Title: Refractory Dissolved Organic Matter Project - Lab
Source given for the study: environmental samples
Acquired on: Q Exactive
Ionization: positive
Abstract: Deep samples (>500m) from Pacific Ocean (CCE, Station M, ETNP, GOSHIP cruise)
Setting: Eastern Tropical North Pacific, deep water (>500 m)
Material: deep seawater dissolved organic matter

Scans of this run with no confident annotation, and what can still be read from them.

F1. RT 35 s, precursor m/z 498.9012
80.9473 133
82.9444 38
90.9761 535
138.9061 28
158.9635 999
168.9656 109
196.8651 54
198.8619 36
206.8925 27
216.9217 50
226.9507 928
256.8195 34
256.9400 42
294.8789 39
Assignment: Reads as salt cluster ion (C7H3O10F6Na6+). (p = 0.96)

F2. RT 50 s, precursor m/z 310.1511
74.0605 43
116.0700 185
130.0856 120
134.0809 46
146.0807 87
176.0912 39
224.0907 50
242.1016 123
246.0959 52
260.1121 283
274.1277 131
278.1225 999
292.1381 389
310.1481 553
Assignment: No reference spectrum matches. No confident formula. Small ions: 146.0807 C6H12NO3+, 130.0856 C6H12NO2+, 116.0700 C5H10NO2+.

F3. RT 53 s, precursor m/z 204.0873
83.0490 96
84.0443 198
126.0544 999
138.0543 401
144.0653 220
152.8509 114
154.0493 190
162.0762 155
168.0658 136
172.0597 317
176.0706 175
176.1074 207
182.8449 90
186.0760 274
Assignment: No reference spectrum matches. No confident formula. Neutral losses: H2O to 186.0760, CH4O to 172.0597, C2H2O to 162.0762, C2H4O2 to 144.0653. Small ions: 144.0653 C6H10NO3+, 138.0543 C7H8NO2+, 126.0544 C6H8NO2+.

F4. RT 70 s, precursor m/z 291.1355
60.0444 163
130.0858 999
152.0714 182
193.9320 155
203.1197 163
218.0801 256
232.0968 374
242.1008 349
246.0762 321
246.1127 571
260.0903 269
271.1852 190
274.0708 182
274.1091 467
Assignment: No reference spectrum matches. No confident formula. Neutral losses: NH3 to 274.1091, CH3NO to 246.1127, C2H7N to 246.0762. Small ions: 130.0858 C6H12NO2+, 60.0444 C2H6NO+.

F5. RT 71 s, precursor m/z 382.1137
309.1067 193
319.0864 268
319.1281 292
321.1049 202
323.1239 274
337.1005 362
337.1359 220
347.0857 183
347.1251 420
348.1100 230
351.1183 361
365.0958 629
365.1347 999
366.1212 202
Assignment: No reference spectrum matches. No confident formula.

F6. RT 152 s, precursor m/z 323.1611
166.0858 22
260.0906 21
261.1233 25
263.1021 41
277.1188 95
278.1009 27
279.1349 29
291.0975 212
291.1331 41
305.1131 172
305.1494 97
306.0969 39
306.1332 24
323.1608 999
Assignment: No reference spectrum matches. No confident formula. Neutral losses: NH3 to 306.1332, H2O to 305.1494, CH4O to 291.1331, C2H6O to 277.1188.

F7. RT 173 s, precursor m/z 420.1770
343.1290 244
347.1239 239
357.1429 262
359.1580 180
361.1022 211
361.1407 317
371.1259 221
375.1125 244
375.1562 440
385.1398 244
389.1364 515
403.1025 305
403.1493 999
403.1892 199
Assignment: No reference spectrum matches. No confident formula. Neutral losses: NH3 to 403.1493, H2O + NH3 to 385.1398, C3H9N to 361.1022.

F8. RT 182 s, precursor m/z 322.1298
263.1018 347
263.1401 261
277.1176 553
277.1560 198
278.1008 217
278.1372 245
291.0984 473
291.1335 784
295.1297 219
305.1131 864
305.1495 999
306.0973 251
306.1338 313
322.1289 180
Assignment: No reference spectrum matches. No confident formula.
